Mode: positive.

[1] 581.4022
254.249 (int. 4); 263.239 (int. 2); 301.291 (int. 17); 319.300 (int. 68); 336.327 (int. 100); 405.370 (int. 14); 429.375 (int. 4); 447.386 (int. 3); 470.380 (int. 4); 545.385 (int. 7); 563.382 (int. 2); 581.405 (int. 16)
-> Ion formula C33H57O8+; adduct and structure open. Another ion of the same compound would help confirm this. Eluted at 229 s.

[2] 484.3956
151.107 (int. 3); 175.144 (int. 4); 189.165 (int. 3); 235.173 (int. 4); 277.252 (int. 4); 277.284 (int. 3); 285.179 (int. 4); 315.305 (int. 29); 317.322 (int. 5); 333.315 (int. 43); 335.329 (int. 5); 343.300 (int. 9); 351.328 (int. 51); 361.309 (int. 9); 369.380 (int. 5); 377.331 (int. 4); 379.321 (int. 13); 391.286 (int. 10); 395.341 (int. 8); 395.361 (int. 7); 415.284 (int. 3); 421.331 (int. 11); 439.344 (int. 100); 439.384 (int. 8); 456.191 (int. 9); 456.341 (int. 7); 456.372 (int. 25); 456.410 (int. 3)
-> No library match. Tentative formulas, best first: C28H54NO5+, score 0.25. Eluted at 241 s.

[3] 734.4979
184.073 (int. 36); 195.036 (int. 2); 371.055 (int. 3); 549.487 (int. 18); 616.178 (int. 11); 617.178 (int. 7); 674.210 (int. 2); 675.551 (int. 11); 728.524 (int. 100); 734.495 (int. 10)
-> Tentative composition C38H73NO10P+. A better scan would help confirm this. Some main peaks are unassigned, so the spectrum may be mixed. Eluted at 311 s.

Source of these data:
Source: Rattus norvegicus
Preparation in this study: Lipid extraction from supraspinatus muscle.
Material: supraspinatus muscle
Setting: left shoulder
Health: rotator cuff tear
Time: 30 days after surgery
Data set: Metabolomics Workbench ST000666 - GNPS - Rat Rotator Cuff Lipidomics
